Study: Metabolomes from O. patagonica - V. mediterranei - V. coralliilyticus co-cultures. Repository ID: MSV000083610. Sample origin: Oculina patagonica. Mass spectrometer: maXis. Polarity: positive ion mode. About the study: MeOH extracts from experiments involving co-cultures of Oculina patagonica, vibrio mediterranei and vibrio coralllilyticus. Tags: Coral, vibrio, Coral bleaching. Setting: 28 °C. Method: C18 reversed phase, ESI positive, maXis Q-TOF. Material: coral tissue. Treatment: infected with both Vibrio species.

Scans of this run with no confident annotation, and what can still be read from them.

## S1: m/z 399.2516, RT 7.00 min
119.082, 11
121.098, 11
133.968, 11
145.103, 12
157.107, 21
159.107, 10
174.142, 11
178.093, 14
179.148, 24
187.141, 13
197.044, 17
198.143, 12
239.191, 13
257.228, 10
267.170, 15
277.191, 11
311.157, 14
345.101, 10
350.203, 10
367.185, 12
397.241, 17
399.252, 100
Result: Best ion formula, uncertain: C23H36NaO4+. A better scan would help confirm this.

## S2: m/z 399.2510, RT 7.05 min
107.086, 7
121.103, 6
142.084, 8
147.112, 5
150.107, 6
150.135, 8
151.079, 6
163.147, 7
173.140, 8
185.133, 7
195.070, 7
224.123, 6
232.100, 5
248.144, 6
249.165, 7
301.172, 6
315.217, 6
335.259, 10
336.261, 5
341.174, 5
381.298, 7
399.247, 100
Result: By mass alone: 147.112 C6H15N2O2+, 107.086 C8H11+.

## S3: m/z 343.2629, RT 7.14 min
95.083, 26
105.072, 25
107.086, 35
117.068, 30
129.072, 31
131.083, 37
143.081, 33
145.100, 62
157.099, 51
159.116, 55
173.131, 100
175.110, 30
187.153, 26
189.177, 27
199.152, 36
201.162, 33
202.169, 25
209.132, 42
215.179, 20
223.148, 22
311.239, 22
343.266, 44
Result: Best ion formula, uncertain: C23H35O2+. A better scan would help confirm this. Much of the strong signal is not assigned to this ion.

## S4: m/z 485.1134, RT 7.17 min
207.033, 6
208.035, 4 C9H6F3NNa+
209.028, 11 C10H9O3S+
223.061, 10
224.059, 3
225.057, 15
226.044, 8
227.039, 10
228.039, 6
229.038, 4
281.045, 4
282.050, 3
283.051, 11
284.043, 4
287.009, 8
289.008, 3
299.061, 4
300.060, 5
301.068, 12
302.060, 7
303.052, 4
485.112, 100 C23H21F3N2NaO3S+ precursor
Result: Best ion formula, uncertain: C23H21F3N2NaO3S+. This ion alone may not settle the call. (p = 0.58)

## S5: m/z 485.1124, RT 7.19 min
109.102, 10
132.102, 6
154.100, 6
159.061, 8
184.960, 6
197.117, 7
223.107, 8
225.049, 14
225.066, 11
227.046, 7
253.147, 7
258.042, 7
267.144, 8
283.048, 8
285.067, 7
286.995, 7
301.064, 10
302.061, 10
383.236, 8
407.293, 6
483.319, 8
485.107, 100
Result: By mass alone: 109.102 C8H13+.

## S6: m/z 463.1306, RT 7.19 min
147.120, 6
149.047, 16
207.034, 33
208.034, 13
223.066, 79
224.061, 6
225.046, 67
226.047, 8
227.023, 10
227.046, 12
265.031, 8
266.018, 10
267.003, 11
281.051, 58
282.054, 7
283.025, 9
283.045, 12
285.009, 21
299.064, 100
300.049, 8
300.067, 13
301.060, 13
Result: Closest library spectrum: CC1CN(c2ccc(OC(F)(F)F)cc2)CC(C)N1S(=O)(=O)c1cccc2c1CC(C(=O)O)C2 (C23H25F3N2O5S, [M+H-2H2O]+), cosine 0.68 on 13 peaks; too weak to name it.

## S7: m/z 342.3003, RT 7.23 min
95.087, 37 C7H11+
104.071, 100 C4H10NO2+
109.104, 26
117.073, 17
133.097, 8
135.117, 7 C10H15+
143.095, 13
153.128, 8 C10H17O+
160.126, 8
163.111, 11 C11H15O+
167.120, 9
175.111, 8 C12H15O+
181.104, 16
197.130, 12
202.097, 10
203.179, 9
209.128, 8
211.148, 14
219.134, 8
270.277, 11 C17H36NO+ (C3H4O2 lost)
271.135, 8
295.169, 9
Result: C20H40NO3+; most likely C20H39NO3 as [M+H]+. No structure assigned. Class: Carboxylic acids and derivatives. (p = 0.82)

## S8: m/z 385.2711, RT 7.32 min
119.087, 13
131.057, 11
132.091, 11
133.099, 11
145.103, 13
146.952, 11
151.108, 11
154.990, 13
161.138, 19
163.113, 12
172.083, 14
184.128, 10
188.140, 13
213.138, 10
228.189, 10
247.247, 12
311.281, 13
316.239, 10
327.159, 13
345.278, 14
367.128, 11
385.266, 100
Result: By mass alone: 163.113 C11H15O+, 119.087 C9H11+.
